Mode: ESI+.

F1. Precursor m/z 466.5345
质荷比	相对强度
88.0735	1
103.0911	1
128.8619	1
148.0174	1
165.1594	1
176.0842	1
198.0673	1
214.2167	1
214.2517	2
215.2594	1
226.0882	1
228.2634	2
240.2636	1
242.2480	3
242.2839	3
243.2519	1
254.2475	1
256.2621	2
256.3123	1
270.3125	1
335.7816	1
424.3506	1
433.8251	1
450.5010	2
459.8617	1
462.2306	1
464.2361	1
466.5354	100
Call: Ion formula probably C32H68N+. Eluted at 614 s.

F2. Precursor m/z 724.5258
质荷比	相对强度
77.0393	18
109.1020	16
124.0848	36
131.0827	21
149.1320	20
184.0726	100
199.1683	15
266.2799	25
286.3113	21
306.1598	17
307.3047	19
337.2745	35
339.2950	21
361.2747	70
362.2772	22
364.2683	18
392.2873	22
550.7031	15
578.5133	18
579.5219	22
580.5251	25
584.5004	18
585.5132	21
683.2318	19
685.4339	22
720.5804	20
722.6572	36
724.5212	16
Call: Ion formula probably C41H75NO7P+. Eluted at 615 s.

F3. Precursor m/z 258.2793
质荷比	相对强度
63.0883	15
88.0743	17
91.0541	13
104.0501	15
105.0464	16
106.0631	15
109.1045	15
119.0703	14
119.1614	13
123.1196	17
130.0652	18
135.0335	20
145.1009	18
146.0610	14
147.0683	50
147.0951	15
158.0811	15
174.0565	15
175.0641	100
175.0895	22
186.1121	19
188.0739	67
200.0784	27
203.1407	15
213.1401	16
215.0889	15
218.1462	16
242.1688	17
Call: Ion formula probably C16H36NO+. Some main peaks are unassigned, so the spectrum may be mixed. Eluted at 603 s.

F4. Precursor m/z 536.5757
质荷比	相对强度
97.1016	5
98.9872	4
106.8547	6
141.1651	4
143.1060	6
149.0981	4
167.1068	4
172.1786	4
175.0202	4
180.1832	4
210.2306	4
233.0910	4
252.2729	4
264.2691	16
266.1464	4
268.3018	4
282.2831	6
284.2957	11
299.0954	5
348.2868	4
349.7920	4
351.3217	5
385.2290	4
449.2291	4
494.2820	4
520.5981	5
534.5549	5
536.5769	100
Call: Ion formula probably C36H74NO+. Eluted at 574 s.

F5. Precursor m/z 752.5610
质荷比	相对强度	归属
98.9835	10	H4O4P+
101.0685	8
107.0771	9
118.0857	8	C5H12NO2+
147.0844	9
147.1364	10
184.0742	100
185.0774	21
204.0855	9
269.2302	10
291.2324	8	C19H31O2+
337.2733	10	C21H37O3+
339.2956	16
340.3146	10
342.3013	8	C20H40NO3+
361.2758	22
363.2761	8
365.2586	10
374.2332	9	C22H32NO4+
389.3057	24	C25H41O3+
433.3257	10
613.5619	14
614.5667	13
694.5129	11	C40H73NO6P+ (C3H6O lost)
695.5190	11
748.6268	9
749.6451	9
750.6169	10
Call: Ion formula probably C43H79NO7P+. Class: Glycerophospholipids. (p = 0.83). Eluted at 580 s.

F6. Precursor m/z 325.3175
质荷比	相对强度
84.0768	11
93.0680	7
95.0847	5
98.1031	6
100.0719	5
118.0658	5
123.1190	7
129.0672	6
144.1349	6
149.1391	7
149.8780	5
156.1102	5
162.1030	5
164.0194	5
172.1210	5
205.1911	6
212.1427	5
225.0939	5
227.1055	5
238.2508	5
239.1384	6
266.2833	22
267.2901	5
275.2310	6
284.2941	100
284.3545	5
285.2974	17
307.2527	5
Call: Fragments with one fitting formula: 118.0658 C8H8N+, 95.0847 C7H11+. Formula: undetermined. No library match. Eluted at 610 s.

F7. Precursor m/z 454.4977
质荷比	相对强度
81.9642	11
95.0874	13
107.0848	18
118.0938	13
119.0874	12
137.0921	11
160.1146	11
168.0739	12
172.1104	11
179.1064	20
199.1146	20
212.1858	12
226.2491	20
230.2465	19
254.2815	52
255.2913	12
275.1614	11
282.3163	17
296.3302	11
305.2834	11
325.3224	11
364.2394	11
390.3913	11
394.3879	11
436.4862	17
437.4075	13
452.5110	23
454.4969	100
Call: Ion formula probably C30H64NO+. Some main peaks are unassigned, so the spectrum may be mixed. Eluted at 583 s.

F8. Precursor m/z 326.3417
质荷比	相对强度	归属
85.0322	14
88.0733	7
95.0847	8	C7H11+
102.0885	8
109.1032	12
116.1075	8	C6H14NO+
117.0681	7
118.0854	6
128.0621	6
130.1219	8	C7H16NO+
133.0978	8
135.0935	7
150.0340	8
160.1099	8
186.2192	8
204.0824	7
206.1264	7
224.1289	8
225.7475	7
256.2638	91	C16H34NO+ (C5H10 lost)
257.2675	16
266.9966	6
271.2751	6
285.2945	6
286.3115	12	C18H40NO+ (C3H4 lost)
297.2041	9
324.3259	6
326.3418	100	C21H44NO+ precursor
Call: Likely amylamine-C16:0, CCCCCCCCCCCCCCCC(=O)NCCCCC or a close isomer (C21H43NO, [M+H]+). (p = 0.70). Eluted at 581 s.
Possible structures for C21H43NO [M+H]+ (probability): 0.12 amylamine-C16:0, CCCCCCCCCCCCCCCC(=O)NCCCCC; 0.04 N-(3-methylbutyl)hexadecanamide, CCCCCCCCCCCCCCCC(=O)NCCC(C)C; 0.84 something else

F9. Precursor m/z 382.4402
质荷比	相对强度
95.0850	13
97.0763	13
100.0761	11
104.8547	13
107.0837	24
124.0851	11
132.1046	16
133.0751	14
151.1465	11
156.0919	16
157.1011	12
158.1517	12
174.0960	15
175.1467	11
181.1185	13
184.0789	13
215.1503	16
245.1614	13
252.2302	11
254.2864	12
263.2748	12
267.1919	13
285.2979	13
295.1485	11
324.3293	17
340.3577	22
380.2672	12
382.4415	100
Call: Ion formula probably C26H56N+. Some main peaks are unassigned, so the spectrum may be mixed. Eluted at 607 s.

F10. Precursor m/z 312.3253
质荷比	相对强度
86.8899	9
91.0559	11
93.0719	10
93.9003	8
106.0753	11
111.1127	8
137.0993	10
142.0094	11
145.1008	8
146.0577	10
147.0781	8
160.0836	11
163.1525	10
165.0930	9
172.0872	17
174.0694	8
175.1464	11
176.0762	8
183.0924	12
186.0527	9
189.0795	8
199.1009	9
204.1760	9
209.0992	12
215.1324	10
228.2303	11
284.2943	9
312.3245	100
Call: Ion formula probably C20H42NO+. This scan alone may not settle the call. Eluted at 599 s.

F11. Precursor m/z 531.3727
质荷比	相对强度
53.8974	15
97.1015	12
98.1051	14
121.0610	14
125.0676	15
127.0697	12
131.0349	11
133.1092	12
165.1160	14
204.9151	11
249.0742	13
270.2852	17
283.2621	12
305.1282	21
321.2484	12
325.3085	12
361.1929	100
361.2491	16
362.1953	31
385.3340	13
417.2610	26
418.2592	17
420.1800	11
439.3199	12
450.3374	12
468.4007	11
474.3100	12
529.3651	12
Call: Fragments with one fitting formula: 97.1015 C7H13+. Formula: undetermined. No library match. Eluted at 593 s.

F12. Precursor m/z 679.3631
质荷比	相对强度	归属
83.0475	26
112.0743	15
184.0697	16
213.1648	27
215.1479	16
223.0536	44
271.2045	25
272.2193	18
279.1144	62	C15H20O3P+
280.1133	24
286.3140	21
335.1757	42
336.1775	38
337.3053	16
377.3024	16
389.2767	17
453.1185	32
509.1860	100	C25H35O7P2+
510.1898	30
528.5298	16
542.2265	19	C25H40N2O7P2+•
565.2438	53	C29H43O7P2+
566.2599	23	C32H42NO4P2+
566.3264	16
621.3093	83	C33H51O7P2+ (C2H6N2 lost)
622.3130	19
643.2997	30
676.6766	19
Call: Ion formula probably C35H57N2O7P2+. This ion alone may not settle the call. (p = 0.69). Eluted at 583 s.

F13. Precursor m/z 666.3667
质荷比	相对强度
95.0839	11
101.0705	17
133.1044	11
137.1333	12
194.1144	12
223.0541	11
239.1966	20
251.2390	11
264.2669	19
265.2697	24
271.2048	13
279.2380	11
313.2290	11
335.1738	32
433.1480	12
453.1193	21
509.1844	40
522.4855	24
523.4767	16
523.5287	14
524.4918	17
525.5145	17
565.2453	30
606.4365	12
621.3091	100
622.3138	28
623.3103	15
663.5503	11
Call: Losses from the precursor: C2H7N to 621.3091. Fragments with one fitting formula: 137.1333 C10H17+, 101.0705 C4H9N2O+. Formula: undetermined. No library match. Eluted at 584 s.

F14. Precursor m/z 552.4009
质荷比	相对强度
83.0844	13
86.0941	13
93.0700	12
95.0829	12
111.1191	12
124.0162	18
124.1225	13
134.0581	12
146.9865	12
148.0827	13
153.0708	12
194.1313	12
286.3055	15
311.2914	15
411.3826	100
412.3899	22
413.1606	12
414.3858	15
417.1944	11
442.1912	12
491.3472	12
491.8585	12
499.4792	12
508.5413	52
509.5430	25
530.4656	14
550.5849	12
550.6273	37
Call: Ion formula probably C28H59NO7P+. Eluted at 559 s.

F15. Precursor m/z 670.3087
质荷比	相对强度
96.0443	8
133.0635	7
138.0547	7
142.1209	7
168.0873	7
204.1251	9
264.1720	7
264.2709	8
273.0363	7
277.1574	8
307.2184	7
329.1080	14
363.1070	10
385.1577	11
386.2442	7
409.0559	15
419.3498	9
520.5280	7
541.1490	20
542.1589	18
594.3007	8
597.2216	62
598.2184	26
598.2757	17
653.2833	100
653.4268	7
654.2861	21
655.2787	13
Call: Losses from the precursor: NH3 to 653.2833. Tentative formulas, best first: C38H44N3O8+ (score 0.22, explains 77%). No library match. Eluted at 563 s.

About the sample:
Study organism: Pseudomonas aeruginosa group
Acquired on: maXis
Setting: pH 6.5
Material: sputum culture in artificial CF medium
Health: cystic fibrosis
Title: WinCF pH Experiments
Tags: cystic fibrosis
